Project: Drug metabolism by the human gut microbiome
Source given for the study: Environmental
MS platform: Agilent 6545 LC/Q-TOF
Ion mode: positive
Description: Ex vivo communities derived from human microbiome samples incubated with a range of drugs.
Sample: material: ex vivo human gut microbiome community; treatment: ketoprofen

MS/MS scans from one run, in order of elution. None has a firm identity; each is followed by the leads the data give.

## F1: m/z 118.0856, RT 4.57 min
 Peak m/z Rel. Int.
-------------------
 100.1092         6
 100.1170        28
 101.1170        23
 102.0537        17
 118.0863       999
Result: Tentative composition C5H12NO2+.

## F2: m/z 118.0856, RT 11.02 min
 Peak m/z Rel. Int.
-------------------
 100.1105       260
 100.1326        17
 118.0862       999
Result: Tentative composition C5H12NO2+.
